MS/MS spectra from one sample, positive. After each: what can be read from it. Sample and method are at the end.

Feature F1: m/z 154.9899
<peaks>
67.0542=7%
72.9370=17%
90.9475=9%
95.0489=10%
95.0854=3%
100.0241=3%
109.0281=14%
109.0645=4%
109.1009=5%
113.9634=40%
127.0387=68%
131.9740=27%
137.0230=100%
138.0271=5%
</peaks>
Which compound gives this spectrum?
Reads as iron adduct ion (FeC4H7N2O+). This scan alone may not settle the call. Confidence 0.91. Elutes at 19 s.

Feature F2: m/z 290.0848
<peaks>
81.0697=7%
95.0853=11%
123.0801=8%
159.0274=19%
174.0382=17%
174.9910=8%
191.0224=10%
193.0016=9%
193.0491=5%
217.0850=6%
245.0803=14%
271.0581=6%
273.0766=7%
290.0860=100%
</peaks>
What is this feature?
Reads as metal adduct ion. Confidence 0.65. Elutes at 24 s.

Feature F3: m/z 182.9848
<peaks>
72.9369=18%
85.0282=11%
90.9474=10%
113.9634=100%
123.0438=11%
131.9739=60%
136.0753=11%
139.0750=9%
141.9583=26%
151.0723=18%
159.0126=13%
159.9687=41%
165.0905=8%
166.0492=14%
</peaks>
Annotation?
Reads as iron adduct ion (FeC5H7N2O2+). This scan alone may not settle the call. Confidence 0.91. Elutes at 25 s.

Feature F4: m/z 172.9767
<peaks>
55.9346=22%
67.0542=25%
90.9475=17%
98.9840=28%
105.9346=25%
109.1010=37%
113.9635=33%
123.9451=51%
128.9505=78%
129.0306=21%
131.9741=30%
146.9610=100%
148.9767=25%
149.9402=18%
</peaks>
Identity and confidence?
Reads as iron adduct ion (FeC4H7NO3+). Confidence 0.95. Elutes at 20 s.

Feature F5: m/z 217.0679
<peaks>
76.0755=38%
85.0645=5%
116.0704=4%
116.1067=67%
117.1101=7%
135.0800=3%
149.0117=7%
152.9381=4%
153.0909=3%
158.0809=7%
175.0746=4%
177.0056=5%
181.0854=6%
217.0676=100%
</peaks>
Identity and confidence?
Ion formula probably C7H14NaO6+. Elutes at 18 s.

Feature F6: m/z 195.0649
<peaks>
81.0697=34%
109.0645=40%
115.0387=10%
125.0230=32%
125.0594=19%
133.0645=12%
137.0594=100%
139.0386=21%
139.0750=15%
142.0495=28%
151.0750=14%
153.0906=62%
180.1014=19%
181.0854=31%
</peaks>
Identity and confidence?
Likely formula C10H10O4 ([M+H]+, ion C10H11O4+). Confidence 0.80. Elutes at 22 s.
Fragment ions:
  81.0697: C6H9+
  109.0645: C7H9O+ (C3H2O3 lost)
  115.0387: C5H7O3+ (C5H4O lost)
  125.0230: C6H5O3+ (C4H6O lost)
  125.0594: C7H9O2+ (C3H2O2 lost)
  133.0645: C9H9O+ (CH2O3 lost)
  137.0594: C8H9O2+ (C2H2O2 lost)
  139.0386: C7H7O3+ (C3H4O lost)
  139.0750: C8H11O2+ (C2O2 lost)
  151.0750: C9H11O2+ (CO2 lost)

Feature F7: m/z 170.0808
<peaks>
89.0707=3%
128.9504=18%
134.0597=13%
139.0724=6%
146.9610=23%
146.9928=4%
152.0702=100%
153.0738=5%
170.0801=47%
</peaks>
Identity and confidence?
Likely formula C8H11NO3 ([M+H]+, ion C8H12NO3+). Confidence 0.87. Elutes at 19 s.
Candidates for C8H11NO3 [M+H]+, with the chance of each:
  Norepinephrine, NCC(O)c1ccc(O)c(O)c1: 0.36
  pyridoxine, Cc1ncc(CO)c(CO)c1O: 0.05
  other: 0.59
Fragment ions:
  134.0597: C8H8NO+ (2 H2O lost)
  152.0702: C8H10NO2+ (H2O lost)
  170.0801: C8H12NO3+ precursor

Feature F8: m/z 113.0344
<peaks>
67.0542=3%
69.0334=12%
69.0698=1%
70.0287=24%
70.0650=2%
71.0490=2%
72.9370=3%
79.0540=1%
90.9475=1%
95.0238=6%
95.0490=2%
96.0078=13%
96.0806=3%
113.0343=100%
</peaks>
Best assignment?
Likely Uracil, O=c1cc[nH]c(=O)[nH]1 (C4H4N2O2, [M+H]+). Likely class: Diazines. Confidence 0.78. Elutes at 16 s.
Candidates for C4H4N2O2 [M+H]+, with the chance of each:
  Uracil, O=c1cc[nH]c(=O)[nH]1: 0.78
  other: 0.22
Fragment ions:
  70.0287: C3H4NO+ (HNCO lost)
  95.0238: C4H3N2O+ (H2O lost)
  96.0078: C4H2NO2+ (NH3 lost)
  113.0343: C4H5N2O2+ precursor

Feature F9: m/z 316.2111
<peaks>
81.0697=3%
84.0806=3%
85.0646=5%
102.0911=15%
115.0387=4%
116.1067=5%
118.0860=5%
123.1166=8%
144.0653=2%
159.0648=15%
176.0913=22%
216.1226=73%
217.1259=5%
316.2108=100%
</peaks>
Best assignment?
Tentatively COC(=O)CCC(=O)OCCN1C(C)(C)CC(O)CC1(C)C (C16H29NO5, [M+H]+). Confidence 0.65. Elutes at 17 s.
Candidates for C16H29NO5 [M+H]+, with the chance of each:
  COC(=O)CCC(=O)OCCN1C(C)(C)CC(O)CC1(C)C: 0.65
  C=C(CC(=O)OC)OOCCN1C(C)(C)CC(O)CC1(C)C: 0.06
  COC(=O)CCC(=O)OCCN1C(C)(C)CCC(O)C1(C)C: 0.03
  other: 0.26
Fragment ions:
  84.0806: C5H10N+
  85.0646: C5H9O+
  102.0911: C5H12NO+
  115.0387: C5H7O3+
  116.1067: C6H14NO+
  118.0860: C5H12NO2+
  123.1166: C9H15+
  159.0648: C7H11O4+
  176.0913: C7H14NO4+
  216.1226: C10H18NO4+
  316.2108: C16H30NO5+ precursor

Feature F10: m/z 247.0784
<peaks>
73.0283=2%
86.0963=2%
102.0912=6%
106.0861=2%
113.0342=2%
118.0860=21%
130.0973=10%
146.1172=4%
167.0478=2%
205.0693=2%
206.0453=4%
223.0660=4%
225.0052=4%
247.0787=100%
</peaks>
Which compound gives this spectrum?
Ion formula C8H16NaO7+; adduct and structure open. This ion alone may not settle the call. Elutes at 17 s.

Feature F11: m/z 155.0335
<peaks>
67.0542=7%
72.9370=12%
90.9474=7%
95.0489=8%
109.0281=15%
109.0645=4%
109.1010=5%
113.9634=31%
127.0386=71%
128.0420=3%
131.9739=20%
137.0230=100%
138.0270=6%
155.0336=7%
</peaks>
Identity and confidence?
Likely formula C7H6O4 ([M+H]+, ion C7H7O4+). Confidence 0.88. Elutes at 23 s.
Fragment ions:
  67.0542: C5H7+ (C2O4 lost)
  109.0281: C6H5O2+ (CH2O2 lost)
  127.0386: C6H7O3+ (CO lost)
  137.0230: C7H5O3+ (H2O lost)
  155.0336: C7H7O4+ precursor

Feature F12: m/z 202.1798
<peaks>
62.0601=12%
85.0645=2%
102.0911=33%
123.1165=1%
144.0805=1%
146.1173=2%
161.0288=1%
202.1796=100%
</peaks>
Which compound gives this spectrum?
Likely 4-Hydroxy-1-(2-hydroxyethyl)-2,2,6,6-tetramethylpiperidine, CC1(C)CC(O)CC(C)(C)N1CCO (C11H23NO2, [M+H]+). Likely class: Piperidines. Confidence 0.78. Elutes at 16 s.
Candidates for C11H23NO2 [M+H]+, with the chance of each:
  4-Hydroxy-1-(2-hydroxyethyl)-2,2,6,6-tetramethylpiperidine, CC1(C)CC(O)CC(C)(C)N1CCO: 0.78
  1-(2-hydroxyethyl)-2,2,5,6-tetramethylpiperidin-4-ol, CC1C(O)CC(C)(C)N(CCO)C1C: 0.04
  1-(2-hydroxyethyl)-2,2,5,5-tetramethylpiperidin-4-ol, CC1(C)CN(CCO)C(C)(C)CC1O: 0.04
  other: 0.14
Fragment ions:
  62.0601: C2H8NO+
  85.0645: C5H9O+
  102.0911: C5H12NO+
  123.1165: C9H15+ (C2H9NO2 lost)
  146.1173: C7H16NO2+ (C4H8 lost)
  202.1796: C11H24NO2+ precursor

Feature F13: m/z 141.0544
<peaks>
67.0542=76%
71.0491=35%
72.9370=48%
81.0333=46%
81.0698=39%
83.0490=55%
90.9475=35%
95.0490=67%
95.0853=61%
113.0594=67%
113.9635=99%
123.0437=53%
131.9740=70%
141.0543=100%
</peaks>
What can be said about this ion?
Losses from the precursor: H2O to 123.0437, CO to 113.0594, CH2O2 to 95.0490, C2H2O3 to 67.0542. Low-mass fragments fit 123.0437 C7H7O2+, 113.0594 C6H9O2+, 95.0490 C6H7O+, 83.0490 C5H7O+, 81.0698 C6H9+, 81.0333 C5H5O+, 71.0491 C4H7O+, 67.0542 C5H7+. Elutes at 22 s.

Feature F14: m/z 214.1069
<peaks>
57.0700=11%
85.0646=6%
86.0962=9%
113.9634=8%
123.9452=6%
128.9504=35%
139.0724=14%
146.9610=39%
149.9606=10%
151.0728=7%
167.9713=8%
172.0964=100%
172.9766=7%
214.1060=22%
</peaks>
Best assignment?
Likely formula C10H15NO4 ([M+H]+, ion C10H16NO4+). Confidence 0.75. Elutes at 23 s.
Fragment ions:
  57.0700: C4H9+
  85.0646: C5H9O+
  86.0962: C5H12N+
  172.0964: C8H14NO3+ (C2H2O lost)
  214.1060: C10H16NO4+ precursor

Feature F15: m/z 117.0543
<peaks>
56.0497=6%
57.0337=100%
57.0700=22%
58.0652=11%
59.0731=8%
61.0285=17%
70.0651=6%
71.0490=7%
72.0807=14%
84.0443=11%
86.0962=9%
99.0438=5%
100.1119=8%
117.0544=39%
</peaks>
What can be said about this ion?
Likely formula C5H8O3 ([M+H]+, ion C5H9O3+). Confidence 0.84. Elutes at 24 s.
Fragment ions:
  57.0337: C3H5O+ (C2H4O2 lost)
  61.0285: C2H5O2+ (C3H4O lost)
  71.0490: C4H7O+ (CH2O2 lost)
  99.0438: C5H7O2+ (H2O lost)
  117.0544: C5H9O3+ precursor

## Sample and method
Organism or sample type: Alternaria
Acquired on: Q Exactive
Preparation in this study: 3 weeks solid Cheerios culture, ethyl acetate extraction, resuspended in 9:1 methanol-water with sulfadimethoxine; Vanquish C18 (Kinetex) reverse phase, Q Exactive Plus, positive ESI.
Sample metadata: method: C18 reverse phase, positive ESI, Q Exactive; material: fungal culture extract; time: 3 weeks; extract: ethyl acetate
Data set: Chemical and Genetic Fungal Diversity
